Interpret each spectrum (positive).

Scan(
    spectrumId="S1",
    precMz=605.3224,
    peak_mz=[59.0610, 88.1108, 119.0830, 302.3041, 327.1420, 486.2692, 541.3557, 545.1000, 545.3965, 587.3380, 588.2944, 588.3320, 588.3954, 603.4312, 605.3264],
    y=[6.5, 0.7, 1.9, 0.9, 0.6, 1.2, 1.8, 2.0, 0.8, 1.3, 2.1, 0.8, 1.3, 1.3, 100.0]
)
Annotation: Neutral losses: NH3 to 588.2944. Fragments with one fitting formula: 59.0610 C2H7N2+. Formula: undetermined. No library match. tR 110 s.

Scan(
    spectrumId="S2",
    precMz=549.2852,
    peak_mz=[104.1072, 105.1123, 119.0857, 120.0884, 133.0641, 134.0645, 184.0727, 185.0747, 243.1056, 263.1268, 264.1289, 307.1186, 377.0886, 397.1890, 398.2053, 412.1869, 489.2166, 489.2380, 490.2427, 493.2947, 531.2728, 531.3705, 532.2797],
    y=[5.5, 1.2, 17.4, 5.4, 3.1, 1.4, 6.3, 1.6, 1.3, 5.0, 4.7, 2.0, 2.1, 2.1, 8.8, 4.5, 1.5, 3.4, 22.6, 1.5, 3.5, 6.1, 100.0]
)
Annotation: Fragments with one fitting formula: 119.0857 C9H11+, 104.1072 C5H14NO+. Formula: undetermined. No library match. tR 120 s.

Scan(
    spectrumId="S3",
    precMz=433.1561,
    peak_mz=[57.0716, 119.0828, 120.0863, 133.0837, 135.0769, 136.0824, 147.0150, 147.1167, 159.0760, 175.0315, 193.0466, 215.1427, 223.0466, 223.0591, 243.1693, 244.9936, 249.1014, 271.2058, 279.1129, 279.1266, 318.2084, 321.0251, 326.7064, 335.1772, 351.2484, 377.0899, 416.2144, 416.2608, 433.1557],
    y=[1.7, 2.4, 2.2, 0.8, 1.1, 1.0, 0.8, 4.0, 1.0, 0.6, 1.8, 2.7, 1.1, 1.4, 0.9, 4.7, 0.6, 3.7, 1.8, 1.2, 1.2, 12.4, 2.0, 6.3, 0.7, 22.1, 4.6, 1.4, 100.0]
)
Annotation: Neutral losses: H3PO4 to 335.1772. Fragments with one fitting formula: 147.1167 C11H15+. Formula: undetermined. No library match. tR 124 s.

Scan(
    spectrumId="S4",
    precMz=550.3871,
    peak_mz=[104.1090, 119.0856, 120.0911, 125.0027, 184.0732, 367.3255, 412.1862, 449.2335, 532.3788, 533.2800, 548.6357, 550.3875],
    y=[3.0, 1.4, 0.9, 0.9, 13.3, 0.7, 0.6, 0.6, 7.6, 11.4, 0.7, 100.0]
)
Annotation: A weak lead: LPC 20:1, C28H56NO7P, [M+H]+. tR 153 s.
Fragment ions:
119.0856 C9H11+
184.0732 C5H15NO4P+
532.3788 C28H55NO6P+
550.3875 C28H57NO7P+ precursor

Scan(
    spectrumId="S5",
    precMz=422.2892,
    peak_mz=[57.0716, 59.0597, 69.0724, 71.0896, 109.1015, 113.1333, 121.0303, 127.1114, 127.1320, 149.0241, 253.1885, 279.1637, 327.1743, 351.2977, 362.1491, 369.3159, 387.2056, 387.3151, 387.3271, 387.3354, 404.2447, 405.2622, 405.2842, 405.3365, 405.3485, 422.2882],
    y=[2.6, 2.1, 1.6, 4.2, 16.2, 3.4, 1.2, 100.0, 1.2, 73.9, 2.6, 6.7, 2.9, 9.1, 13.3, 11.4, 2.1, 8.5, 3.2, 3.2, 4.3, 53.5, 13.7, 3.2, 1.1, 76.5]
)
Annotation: Neutral losses: NH3 to 405.2622. Fragments with one fitting formula: 109.1015 C8H13+. Formula: undetermined. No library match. tR 104 s.

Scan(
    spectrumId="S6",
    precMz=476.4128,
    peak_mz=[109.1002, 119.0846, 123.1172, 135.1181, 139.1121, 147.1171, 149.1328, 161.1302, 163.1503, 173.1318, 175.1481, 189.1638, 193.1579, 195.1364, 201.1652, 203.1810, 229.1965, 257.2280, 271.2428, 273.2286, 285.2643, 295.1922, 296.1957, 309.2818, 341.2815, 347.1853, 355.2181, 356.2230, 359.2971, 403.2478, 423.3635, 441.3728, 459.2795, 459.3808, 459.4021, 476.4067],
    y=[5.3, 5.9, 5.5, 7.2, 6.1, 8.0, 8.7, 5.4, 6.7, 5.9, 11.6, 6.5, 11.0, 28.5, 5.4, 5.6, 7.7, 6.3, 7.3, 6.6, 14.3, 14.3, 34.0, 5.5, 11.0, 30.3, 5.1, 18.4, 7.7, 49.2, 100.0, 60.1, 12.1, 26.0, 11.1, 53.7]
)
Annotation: Ion formula probably C30H54NO3+. This spectrum alone may not be enough to confirm it. tR 132 s.
Fragment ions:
109.1002 C8H13+
119.0846 C9H11+
123.1172 C9H15+
139.1121 C9H15O+
147.1171 C11H15+
149.1328 C11H17+
173.1318 C13H17+
175.1481 C13H19+
189.1638 C14H21+
193.1579 C13H21O+
271.2428 C20H31+
423.3635 C30H47O+
441.3728 C30H49O2+
459.3808 C30H51O3+
476.4067 C30H54NO3+ precursor

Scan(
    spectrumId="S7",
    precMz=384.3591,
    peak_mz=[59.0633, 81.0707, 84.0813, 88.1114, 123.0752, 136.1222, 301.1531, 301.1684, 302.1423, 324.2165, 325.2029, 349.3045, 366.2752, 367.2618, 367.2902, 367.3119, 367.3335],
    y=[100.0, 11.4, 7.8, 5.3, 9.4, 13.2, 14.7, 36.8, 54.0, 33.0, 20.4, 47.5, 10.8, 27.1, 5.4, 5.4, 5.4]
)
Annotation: Fragments with one fitting formula: 88.1114 C5H14N+, 84.0813 C5H10N+, 81.0707 C6H9+. Formula: undetermined. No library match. tR 150 s.

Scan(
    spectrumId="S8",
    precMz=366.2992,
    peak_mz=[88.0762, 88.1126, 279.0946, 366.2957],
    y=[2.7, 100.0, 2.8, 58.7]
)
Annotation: C20H41NNaO3+; most likely C20H41NO3 as [M+Na]+. No structure assigned. Another ion of the same compound would help confirm this. tR 135 s.
Fragment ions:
88.1126 C5H14N+
366.2957 C20H41NNaO3+ precursor

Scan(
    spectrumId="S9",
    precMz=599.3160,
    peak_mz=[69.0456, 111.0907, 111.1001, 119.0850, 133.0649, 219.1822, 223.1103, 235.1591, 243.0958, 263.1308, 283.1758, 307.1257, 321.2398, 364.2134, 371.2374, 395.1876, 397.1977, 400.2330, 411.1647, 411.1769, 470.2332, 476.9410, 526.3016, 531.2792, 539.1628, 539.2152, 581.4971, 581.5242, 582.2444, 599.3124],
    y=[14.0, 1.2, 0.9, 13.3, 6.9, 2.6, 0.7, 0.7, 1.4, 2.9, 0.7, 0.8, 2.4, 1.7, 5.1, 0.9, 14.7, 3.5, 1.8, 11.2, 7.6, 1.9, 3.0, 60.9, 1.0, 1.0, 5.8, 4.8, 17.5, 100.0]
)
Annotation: Fragments with one fitting formula: 119.0850 C9H11+, 69.0456 C3H5N2+. Formula: undetermined. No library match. tR 130 s.

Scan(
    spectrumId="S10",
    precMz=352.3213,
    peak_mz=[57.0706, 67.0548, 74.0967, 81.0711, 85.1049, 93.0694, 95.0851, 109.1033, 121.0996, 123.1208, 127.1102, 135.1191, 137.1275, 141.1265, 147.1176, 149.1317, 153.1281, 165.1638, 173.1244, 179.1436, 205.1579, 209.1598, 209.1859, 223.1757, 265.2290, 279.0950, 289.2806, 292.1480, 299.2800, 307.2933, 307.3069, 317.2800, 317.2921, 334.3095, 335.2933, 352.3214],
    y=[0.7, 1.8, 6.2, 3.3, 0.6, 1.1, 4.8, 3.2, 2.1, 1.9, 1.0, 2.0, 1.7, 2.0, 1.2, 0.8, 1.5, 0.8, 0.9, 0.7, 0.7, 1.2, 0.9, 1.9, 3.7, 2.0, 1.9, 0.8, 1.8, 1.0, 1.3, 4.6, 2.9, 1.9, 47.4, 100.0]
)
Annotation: The ion is C22H42NO2+. This scan alone may not settle the call. tR 122 s.
Fragment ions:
74.0967 C4H12N+
95.0851 C7H11+
141.1265 C9H17O+
334.3095 C22H40NO+
335.2933 C22H39O2+
352.3214 C22H42NO2+ precursor

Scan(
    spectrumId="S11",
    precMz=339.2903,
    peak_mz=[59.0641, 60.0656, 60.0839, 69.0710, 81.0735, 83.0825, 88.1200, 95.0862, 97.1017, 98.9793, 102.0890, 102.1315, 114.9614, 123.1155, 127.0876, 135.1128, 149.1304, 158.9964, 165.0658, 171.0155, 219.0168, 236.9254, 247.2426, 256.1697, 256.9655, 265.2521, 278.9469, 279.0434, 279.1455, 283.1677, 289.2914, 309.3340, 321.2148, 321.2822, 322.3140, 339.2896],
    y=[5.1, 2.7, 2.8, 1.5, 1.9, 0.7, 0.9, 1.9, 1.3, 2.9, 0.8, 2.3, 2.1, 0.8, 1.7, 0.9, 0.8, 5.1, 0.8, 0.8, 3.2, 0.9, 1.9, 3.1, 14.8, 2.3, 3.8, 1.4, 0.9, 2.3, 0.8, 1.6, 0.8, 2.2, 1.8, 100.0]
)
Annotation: Ion formula probably C21H39O3+. Possibly formed in the source. tR 173 s.

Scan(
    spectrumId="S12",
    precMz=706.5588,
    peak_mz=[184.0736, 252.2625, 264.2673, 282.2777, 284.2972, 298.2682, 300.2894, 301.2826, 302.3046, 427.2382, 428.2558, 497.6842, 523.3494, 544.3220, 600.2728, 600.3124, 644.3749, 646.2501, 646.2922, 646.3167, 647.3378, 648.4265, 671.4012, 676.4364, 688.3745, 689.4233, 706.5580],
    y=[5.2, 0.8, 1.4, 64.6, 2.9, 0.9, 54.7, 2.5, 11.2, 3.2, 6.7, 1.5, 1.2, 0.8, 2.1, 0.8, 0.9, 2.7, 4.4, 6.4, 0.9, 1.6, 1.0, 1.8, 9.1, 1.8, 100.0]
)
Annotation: Tentative formulas, best first: C42H76NO7+ 0.11. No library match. tR 107 s.

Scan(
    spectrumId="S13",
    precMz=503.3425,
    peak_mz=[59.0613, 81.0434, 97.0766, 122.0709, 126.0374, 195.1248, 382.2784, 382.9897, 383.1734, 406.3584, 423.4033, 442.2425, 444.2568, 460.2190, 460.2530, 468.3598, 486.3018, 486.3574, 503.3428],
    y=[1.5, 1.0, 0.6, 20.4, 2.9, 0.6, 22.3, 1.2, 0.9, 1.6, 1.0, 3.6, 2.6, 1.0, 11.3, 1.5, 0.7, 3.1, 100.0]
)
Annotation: C28H47N4O2S+; most likely C28H47N4O2S as [M]+. No structure assigned. Class: Diazines. tR 110 s.
Structure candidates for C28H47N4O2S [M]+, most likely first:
CCCCCCCCCCCCCCCC(=O)OCCc1sc[n+](Cc2cnc(C)nc2N)c1C (in silico) (0.16)
CCCCCCCCCCCCCCCC(=O)Nc1nc(C)ncc1C[n+]1csc(CCO)c1C (in silico) (0.05)
none of these (0.79)
Fragment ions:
59.0613 C2H7N2+
122.0709 C6H8N3+
126.0374 C6H8NS+
382.2784 C22H40NO2S+
503.3428 C28H47N4O2S+ precursor

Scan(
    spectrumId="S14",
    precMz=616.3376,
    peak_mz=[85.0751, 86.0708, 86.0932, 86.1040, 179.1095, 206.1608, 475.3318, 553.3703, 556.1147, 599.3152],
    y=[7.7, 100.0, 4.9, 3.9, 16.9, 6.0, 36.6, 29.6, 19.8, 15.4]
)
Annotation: Fragments with one fitting formula: 86.0708 C3H8N3+, 85.0751 C4H9N2+. Formula: undetermined. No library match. tR 130 s.

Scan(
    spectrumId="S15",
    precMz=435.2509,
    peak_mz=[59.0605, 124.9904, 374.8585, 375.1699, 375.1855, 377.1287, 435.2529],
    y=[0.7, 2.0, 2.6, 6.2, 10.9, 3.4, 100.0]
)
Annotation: Ion formula probably C23H40KO5+. Another ion of the same compound would help confirm this. tR 99 s.

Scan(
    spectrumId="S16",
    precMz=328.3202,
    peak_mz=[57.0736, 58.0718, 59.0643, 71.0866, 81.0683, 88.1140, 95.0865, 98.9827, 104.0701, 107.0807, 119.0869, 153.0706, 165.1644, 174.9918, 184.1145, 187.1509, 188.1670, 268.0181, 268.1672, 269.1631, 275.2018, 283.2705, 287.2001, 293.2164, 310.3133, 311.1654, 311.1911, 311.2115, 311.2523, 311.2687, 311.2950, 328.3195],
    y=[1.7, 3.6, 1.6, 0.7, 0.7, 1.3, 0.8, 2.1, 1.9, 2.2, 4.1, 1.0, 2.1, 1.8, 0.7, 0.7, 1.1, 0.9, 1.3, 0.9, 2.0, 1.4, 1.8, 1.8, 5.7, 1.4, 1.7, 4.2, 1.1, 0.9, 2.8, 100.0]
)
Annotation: Ion formula probably C20H42NO2+. tR 96 s.

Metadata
Source: Homo sapiens
Sample metadata: method: positive mode QTOF; genotype: empty vector; time: 24 hours; strain: HuH-7_Lok; dose: 200 uM; treatment: BSA-oleic acid; material: cells; medium: delipidated serum DMEM
Study: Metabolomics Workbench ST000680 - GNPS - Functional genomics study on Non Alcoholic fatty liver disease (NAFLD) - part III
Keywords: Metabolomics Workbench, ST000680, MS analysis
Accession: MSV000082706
